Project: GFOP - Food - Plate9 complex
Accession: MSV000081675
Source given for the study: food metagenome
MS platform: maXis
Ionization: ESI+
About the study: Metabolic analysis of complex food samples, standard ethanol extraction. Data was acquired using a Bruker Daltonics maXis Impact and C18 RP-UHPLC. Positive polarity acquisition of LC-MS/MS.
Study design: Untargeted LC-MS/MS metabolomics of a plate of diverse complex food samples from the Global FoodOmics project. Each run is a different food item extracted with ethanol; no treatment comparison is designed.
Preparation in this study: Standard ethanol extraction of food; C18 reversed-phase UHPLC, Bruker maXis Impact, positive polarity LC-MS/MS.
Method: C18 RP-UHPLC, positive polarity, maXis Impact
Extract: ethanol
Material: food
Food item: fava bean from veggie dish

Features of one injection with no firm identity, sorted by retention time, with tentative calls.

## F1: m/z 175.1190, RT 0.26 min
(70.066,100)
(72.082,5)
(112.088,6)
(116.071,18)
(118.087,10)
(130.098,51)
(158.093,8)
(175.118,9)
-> [M+H]+ of C6H14N4O2, probably Arginine, NC(N)=NCCCC(N)C(=O)O.

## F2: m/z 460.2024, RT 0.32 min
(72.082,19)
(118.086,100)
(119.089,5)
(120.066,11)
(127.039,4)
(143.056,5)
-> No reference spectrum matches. No confident formula. Low-mass fragments fit 120.066 C4H10NO3+, 118.086 C5H12NO2+.

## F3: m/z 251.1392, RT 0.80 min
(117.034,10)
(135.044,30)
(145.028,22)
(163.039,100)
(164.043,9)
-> [M+H]+ of C13H18N2O3, probably Caffeoyl putrescin, NCCCCNC(=O)C=Cc1ccc(O)c(O)c1. Likely class: Cinnamic acids and derivatives. Estimated probability 0.88.
Annotated peaks: 117.034: C8H5O+ | 135.044: C8H7O2+ | 163.039: C9H7O3+ caffeoyl acylium
Chance of each structure for C13H18N2O3 [M+H]+: Caffeoyl putrescin, NCCCCNC(=O)C=Cc1ccc(O)c(O)c1 88% | none of these 12%

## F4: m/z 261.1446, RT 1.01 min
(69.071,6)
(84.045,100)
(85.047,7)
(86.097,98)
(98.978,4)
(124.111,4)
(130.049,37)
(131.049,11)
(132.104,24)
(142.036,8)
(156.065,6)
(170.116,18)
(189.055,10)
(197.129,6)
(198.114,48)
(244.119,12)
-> Tentatively gamma-Glutamylleucine, CC(C)CC(NC(=O)CCC(N)C(=O)O)C(=O)O or a related isomer (C11H20N2O5, [M+H]+). Likely class: Carboxylic acids and derivatives. Estimated probability 0.56.
Annotated peaks: 69.071: C5H9+ | 84.045: C4H6NO+ | 86.097: C5H12N+ | 124.111: C8H14N+ | 130.049: C5H8NO3+ | 131.049: C9H7O+ | 156.065: C7H10NO3+ | 197.129: C10H17N2O2+ (loss of CH2O2 + H2O) | 198.114: C10H16NO3+ (loss of CH5NO2) | 244.119: C11H18NO5+ (loss of NH3)
Chance of each structure for C11H20N2O5 [M+H]+: gamma-Glutamylleucine, CC(C)CC(NC(=O)CCC(N)C(=O)O)C(=O)O 56% | gamma-Glu-Ile, CCC(C)C(NC(=O)CCC(N)C(=O)O)C(=O)O 15% | 2-[[(4S)-4-amino-4-carboxybutanoyl]amino]hexanoic acid, CCCCC(NC(=O)CCC(N)C(=O)O)C(=O)O 8% | none of these 21%

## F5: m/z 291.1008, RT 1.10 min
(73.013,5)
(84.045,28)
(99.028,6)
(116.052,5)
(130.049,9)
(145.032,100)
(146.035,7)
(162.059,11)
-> Tentatively CC=CSCC(NC(=O)CCC(N)C(=O)O)C(=O)O (C11H18N2O5S, [M+H]+). Likely class: Carboxylic acids and derivatives. Estimated probability 0.65.
Annotated peaks: 84.045: C4H6NO+ | 116.052: C5H10NS+ | 130.049: C5H8NO3+ | 145.032: C6H9O2S+ | 162.059: C6H12NO2S+
Chance of each structure for C11H18N2O5S [M+H]+: CC=CSCC(NC(=O)CCC(N)C(=O)O)C(=O)O 65% | none of these 35%

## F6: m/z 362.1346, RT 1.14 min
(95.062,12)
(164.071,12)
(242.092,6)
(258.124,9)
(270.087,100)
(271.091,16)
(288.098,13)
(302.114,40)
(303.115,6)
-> Likely formula C17H19N3O6 ([M+H]+, ion C17H20N3O6+). Estimated probability 0.87.
Annotated peaks: 164.071: C9H10NO2+ | 242.092: C13H12N3O2+ | 258.124: C14H16N3O2+ | 270.087: C14H12N3O3+ (loss of C3H8O3) | 288.098: C14H14N3O4+ (loss of C3H6O2) | 302.114: C15H16N3O4+ (loss of C2H4O2)
Chance of each structure for C17H19N3O6 [M+H]+: CON=C(C)c1cccc(Oc2nc(OC)cc(OC)n2)c1C(=O)OC 18% | COC(=O)CC1(C(=O)OC)NC(c2cccnc2)C2C(=O)N(C)C(=O)C21 3% | none of these 79%

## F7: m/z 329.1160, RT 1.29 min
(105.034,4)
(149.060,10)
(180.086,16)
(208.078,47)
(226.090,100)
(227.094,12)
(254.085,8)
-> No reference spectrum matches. Formula candidates: C14H21N2O5S+ (score 0.14, explains 69%).

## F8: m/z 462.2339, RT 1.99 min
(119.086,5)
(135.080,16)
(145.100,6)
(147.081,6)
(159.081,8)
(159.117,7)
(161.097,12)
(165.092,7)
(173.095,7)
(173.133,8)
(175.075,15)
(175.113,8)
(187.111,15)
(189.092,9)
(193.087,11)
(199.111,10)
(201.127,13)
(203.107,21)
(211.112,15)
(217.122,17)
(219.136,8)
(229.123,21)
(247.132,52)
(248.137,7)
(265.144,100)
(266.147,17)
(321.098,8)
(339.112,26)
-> Tentatively dihydrophaseic acid 4-O-glucoside, CC(C=CC1(O)C2(C)COC1(C)CC(OC1OC(CO)C(O)C(O)C1O)C2)=CC(=O)O or a related isomer (C21H32O10, [M+NH4]+). Likely class: Prenol lipids. Estimated probability 0.66.
Annotated peaks: 119.086: C9H11+ | 135.080: C9H11O+ | 145.100: C11H13+ | 147.081: C10H11O+ | 159.081: C11H11O+ | 159.117: C12H15+ | 165.092: C10H13O2+ | 173.095: C12H13O+ | 173.133: C13H17+ | 175.075: C11H11O2+ | 175.113: C12H15O+ | 187.111: C13H15O+ | 193.087: C11H13O3+ | 201.127: C14H17O+ | 203.107: C13H15O2+ | 211.112: C15H15O+ | 217.122: C14H17O2+ | 229.123: C15H17O2+ | 247.132: C15H19O3+ | 265.144: C15H21O4+
Chance of each structure for C21H32O10 [M+NH4]+: dihydrophaseic acid 4-O-glucoside, CC(C=CC1(O)C2(C)COC1(C)CC(OC1OC(CO)C(O)C(O)C1O)C2)=CC(=O)O 42% | CC1C2(OC3OC(CO)C(O)C(O)C3O)CC34CC(=O)OC3(CC(O)C4C)C1(C)CO2 11% | none of these 47%
